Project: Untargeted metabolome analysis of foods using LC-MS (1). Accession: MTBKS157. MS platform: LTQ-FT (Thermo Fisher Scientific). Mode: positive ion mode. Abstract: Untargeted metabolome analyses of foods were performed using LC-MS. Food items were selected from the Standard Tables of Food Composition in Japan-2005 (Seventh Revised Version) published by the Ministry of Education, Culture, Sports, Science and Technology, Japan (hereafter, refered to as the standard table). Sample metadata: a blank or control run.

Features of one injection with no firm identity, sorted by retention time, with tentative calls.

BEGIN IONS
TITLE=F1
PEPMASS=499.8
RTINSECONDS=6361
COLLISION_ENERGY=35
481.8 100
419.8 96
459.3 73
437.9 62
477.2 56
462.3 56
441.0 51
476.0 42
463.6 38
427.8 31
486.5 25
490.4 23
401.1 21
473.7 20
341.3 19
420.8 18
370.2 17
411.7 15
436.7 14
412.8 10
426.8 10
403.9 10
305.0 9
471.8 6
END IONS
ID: Reads as inorganic or metal-containing ion. (p = 0.65)

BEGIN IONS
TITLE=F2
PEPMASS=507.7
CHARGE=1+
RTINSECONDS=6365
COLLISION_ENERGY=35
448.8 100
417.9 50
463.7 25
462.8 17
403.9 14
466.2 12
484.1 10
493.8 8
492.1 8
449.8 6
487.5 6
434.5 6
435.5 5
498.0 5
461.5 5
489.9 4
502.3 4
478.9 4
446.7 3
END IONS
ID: Reads as inorganic or metal-containing ion. (p = 0.65)

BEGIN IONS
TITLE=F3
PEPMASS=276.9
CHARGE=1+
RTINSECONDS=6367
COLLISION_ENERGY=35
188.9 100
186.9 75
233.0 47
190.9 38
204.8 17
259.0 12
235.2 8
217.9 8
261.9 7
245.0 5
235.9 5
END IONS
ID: Reads as inorganic or metal-containing ion. (p = 0.65)

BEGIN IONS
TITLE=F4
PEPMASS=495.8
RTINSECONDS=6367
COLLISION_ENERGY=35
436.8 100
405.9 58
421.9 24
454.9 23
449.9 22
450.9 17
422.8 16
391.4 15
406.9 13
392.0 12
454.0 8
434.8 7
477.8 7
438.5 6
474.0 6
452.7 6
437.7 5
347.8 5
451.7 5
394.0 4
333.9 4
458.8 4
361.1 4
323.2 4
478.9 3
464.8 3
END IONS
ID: Reads as inorganic or metal-containing ion. (p = 0.65)

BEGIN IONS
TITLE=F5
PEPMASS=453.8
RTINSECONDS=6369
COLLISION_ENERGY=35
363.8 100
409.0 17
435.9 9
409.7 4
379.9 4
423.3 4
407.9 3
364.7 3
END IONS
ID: Reads as inorganic or metal-containing ion. (p = 0.65)

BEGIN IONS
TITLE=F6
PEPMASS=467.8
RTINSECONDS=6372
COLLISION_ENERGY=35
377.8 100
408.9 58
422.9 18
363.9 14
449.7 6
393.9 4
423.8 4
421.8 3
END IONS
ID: Reads as inorganic or metal-containing ion. (p = 0.65)

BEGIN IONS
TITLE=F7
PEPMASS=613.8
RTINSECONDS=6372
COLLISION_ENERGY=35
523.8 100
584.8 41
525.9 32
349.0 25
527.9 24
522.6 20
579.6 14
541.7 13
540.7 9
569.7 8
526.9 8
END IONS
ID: Reads as inorganic or metal-containing ion. (p = 0.65) The spectrum may be mixed.

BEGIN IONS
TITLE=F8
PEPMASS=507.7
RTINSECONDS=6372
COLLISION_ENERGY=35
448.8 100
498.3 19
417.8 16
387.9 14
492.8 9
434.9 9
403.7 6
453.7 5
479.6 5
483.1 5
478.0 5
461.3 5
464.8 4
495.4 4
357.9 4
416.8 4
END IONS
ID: Reads as inorganic or metal-containing ion. (p = 0.65)

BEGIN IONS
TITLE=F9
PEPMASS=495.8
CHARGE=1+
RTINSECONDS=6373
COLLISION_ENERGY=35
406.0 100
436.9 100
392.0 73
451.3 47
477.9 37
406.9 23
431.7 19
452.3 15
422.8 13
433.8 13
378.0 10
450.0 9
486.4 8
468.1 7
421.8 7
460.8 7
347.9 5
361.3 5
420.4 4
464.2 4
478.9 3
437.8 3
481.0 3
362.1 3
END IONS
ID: Reads as inorganic or metal-containing ion. (p = 0.65)

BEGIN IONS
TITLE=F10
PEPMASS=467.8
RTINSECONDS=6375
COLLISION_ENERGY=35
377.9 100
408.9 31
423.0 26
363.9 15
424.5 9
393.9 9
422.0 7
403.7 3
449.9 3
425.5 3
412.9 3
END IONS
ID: Reads as inorganic or metal-containing ion. (p = 0.65)

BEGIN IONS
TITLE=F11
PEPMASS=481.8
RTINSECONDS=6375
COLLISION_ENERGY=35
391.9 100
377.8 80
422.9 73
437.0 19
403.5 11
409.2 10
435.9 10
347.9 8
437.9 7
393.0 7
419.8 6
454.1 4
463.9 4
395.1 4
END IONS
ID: Reads as inorganic or metal-containing ion. (p = 0.65) The spectrum may be mixed.

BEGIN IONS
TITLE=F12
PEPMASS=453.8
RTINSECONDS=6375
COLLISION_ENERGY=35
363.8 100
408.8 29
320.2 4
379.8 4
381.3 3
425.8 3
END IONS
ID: Reads as inorganic or metal-containing ion. (p = 0.65)

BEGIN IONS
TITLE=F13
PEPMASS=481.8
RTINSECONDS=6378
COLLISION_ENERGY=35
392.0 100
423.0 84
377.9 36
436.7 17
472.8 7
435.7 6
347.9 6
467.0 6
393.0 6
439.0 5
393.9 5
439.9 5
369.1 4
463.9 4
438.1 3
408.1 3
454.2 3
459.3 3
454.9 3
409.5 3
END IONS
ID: Reads as inorganic or metal-containing ion. (p = 0.65) The spectrum may be mixed.

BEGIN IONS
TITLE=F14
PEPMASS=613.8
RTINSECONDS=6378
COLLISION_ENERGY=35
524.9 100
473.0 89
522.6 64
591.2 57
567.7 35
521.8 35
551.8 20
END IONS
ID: Reads as inorganic or metal-containing ion. (p = 0.65) The spectrum may be mixed.

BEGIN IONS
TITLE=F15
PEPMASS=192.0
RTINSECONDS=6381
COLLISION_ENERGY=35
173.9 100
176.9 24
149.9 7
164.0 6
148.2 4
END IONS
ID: Reads as inorganic or metal-containing ion. (p = 0.65)

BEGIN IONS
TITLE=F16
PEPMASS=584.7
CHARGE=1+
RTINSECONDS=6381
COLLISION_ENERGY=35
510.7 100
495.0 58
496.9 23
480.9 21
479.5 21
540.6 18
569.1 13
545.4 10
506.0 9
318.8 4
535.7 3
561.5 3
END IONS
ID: Reads as inorganic or metal-containing ion. (p = 0.65)

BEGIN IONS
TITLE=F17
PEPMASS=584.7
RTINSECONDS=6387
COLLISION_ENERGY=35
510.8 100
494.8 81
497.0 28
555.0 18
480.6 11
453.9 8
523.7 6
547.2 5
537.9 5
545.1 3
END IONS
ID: Reads as inorganic or metal-containing ion. (p = 0.65)

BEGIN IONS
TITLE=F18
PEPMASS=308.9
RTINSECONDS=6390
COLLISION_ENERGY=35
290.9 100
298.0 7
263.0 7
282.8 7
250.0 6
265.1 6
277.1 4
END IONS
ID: Reads as inorganic or metal-containing ion. (p = 0.65)

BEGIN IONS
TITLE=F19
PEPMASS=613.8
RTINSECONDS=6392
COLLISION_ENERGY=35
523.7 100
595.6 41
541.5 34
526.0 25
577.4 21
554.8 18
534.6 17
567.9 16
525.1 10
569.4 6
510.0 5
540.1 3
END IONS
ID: Reads as inorganic or metal-containing ion. (p = 0.65) The spectrum may be mixed.
